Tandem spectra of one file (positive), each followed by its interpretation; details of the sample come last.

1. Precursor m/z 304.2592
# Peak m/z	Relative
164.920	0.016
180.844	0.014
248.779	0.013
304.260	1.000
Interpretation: Composition C18H35NNaO+; not identified further. This ion alone may not settle the call. Eluted at 36.6 min.

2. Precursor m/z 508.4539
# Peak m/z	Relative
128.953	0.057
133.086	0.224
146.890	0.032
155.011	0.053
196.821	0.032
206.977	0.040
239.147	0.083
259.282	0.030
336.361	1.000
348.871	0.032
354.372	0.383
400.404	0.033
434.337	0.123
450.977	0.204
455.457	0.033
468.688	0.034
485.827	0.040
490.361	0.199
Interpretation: Composition C28H62NO6+; not identified further. This scan alone may not settle the call. Eluted at 36.7 min.

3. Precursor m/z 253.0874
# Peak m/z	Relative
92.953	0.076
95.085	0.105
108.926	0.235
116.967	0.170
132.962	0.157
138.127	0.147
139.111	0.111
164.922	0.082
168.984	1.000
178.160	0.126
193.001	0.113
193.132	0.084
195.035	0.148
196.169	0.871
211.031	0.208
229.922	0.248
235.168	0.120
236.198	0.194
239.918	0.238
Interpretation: Low-mass fragments fit 139.111 C9H15O+, 95.085 C7H11+. Eluted at 36.8 min.

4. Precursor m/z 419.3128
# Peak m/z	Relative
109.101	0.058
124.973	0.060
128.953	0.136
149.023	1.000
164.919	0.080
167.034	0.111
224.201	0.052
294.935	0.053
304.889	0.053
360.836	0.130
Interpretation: Ion C26H43O4+, likely [M+H]+ of C26H42O4; structure open. This scan alone may not settle the call. Eluted at 36.8 min.
Chance of each structure for C26H42O4 [M+H]+: Diisononyl phthalate, CC(C)CCCCCCOC(=O)c1ccccc1C(=O)OCCCCCCC(C)C: 30%; 2-(16-methylheptadecoxycarbonyl)benzoic acid, CC(C)CCCCCCCCCCCCCCCOC(=O)c1ccccc1C(=O)O: 4%; Octyl decyl phthalate, CCCCCCCCCCOC(=O)c1ccccc1C(=O)OCCCCCCCC: 3%; none of these: 63%
Fragment ions: 109.101: C8H13+; 149.023: C8H5O3+; 167.034: C8H7O4+

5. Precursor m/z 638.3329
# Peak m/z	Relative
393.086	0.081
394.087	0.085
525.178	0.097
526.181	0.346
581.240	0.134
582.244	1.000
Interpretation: Tentative composition C33H54NO7P2+. This ion alone may not settle the call. Much of the strong signal is not assigned to this ion. Eluted at 37.0 min.

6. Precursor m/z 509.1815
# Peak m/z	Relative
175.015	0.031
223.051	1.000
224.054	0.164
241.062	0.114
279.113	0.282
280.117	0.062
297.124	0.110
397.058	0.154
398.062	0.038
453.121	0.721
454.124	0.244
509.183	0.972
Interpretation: Reads as metal adduct ion. Eluted at 37.2 min.

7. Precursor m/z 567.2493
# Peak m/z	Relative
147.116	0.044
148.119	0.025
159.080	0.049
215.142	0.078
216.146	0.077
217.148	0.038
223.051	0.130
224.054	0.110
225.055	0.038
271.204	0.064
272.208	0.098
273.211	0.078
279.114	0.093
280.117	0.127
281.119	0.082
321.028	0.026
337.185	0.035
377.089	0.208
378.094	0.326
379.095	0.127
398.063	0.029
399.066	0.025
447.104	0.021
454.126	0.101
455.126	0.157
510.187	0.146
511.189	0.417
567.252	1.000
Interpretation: Losses from the precursor: C4H8 to 511.189. Low-mass fragments fit 147.116 C11H15+. Eluted at 37.3 min.

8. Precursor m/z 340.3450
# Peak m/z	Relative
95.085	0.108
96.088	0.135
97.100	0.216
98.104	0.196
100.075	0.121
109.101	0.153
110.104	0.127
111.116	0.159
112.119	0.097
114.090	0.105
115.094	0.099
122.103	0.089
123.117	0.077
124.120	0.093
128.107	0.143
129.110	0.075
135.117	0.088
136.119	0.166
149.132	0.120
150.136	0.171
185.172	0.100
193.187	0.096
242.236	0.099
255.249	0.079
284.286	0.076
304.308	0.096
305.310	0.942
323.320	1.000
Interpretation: Losses from the precursor: NH3 to 323.320, H2O + NH3 to 305.310. Low-mass fragments fit 135.117 C10H15+, 128.107 C7H14NO+, 123.117 C9H15+, 111.116 C8H15+, 109.101 C8H13+, 100.075 C5H10NO+, 97.100 C7H13+, 95.085 C7H11+. Eluted at 38.0 min.

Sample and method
Source: Homo sapiens
Instrument: LTQ Orbitrap Velos
Run details: time: 3 hours; method: lipidomics, positive mode; treatment: icMERS-CoV infection; material: Calu-3 2B4 cells
Data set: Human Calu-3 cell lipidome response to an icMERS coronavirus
